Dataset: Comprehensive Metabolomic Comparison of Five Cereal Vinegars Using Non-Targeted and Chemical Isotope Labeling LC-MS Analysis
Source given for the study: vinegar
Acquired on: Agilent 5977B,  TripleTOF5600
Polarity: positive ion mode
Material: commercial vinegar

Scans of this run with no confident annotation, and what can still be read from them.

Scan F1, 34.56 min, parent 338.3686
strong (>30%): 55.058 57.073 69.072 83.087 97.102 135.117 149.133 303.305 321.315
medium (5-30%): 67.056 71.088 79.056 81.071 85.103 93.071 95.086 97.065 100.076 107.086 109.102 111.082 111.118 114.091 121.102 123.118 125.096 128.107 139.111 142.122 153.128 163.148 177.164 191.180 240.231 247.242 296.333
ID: Fragments with one fitting formula: 135.117 C10H15+, 123.118 C9H15+, 121.102 C9H13+, 111.118 C8H15+, 111.082 C7H11O+, 109.102 C8H13+, 107.086 C8H11+, 97.102 C7H13+, 95.086 C7H11+, 93.071 C7H9+, 85.103 C6H13+.

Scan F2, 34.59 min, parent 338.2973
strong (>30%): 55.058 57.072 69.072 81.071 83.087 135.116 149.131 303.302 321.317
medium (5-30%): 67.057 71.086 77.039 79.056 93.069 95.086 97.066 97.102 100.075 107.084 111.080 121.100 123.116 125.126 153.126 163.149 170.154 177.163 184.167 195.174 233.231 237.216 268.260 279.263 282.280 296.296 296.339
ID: Fragments with one fitting formula: 97.102 C7H13+, 97.066 C6H9O+, 95.086 C7H11+, 81.071 C6H9+, 79.056 C6H7+, 77.039 C6H5+, 71.086 C5H11+.

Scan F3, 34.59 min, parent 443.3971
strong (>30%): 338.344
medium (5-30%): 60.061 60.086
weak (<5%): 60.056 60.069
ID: Tentative formulas, best first: C29H51N2O+ 0.25.

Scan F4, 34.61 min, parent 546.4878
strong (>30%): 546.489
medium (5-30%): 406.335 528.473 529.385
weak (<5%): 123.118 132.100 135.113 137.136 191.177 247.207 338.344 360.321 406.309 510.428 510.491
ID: Tentative composition C35H64NO3+.

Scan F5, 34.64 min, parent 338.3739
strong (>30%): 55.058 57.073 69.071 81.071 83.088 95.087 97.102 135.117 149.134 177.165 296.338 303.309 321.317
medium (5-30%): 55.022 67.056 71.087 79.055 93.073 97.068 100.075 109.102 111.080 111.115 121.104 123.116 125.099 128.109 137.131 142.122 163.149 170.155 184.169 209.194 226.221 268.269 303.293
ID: Fragments with one fitting formula: 109.102 C8H13+, 97.102 C7H13+, 95.087 C7H11+, 81.071 C6H9+, 79.055 C6H7+.

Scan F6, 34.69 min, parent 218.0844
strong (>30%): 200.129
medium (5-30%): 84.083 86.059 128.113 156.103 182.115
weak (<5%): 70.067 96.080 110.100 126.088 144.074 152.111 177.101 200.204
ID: Fragments with one fitting formula: 156.103 C8H14NO2+, 86.059 C4H8NO+.

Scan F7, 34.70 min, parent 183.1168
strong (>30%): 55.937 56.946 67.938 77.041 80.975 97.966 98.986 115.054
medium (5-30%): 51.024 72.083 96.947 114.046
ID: Losses from the precursor: C5H8 to 115.054. Fragments with one fitting formula: 51.024 C4H3+.

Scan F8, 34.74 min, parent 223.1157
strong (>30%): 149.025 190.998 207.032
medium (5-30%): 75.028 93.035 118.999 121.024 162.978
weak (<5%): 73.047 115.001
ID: Likely siloxane background ion. A better scan would help confirm this. (p = 0.93)

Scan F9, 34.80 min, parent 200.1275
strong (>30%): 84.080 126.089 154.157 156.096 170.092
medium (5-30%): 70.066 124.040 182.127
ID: Tentative composition C10H18NO3+.

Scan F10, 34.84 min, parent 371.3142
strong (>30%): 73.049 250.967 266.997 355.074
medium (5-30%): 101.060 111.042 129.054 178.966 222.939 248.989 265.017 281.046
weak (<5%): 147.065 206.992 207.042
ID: Likely siloxane background ion. (p = 0.95)

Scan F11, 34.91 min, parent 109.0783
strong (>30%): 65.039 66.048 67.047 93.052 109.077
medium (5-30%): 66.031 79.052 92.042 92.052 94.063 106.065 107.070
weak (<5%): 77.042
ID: Losses from the precursor: NH3 to 92.052. Fragments with one fitting formula: 65.039 C5H5+.

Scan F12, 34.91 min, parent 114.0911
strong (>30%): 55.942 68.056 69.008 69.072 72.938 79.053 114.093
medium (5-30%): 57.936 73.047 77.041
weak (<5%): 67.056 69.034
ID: Tentative composition C6H12NO+. Some main peaks are unassigned, so the spectrum may be mixed.

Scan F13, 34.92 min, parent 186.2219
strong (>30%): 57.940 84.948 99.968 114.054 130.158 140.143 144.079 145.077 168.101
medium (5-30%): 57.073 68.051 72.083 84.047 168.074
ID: Tentative composition C12H28N+. Some main peaks are unassigned, so the spectrum may be mixed.

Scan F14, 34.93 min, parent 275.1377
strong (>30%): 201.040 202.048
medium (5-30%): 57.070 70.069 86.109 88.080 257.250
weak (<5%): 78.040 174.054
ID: Tentative composition C15H19N2O3+. This spectrum alone may not be enough to confirm it.

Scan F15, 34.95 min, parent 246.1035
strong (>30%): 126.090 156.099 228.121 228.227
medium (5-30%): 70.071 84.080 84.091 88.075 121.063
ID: Losses from the precursor: C6H8O6 to 70.071. Fragments with one fitting formula: 88.075 C4H10NO+.
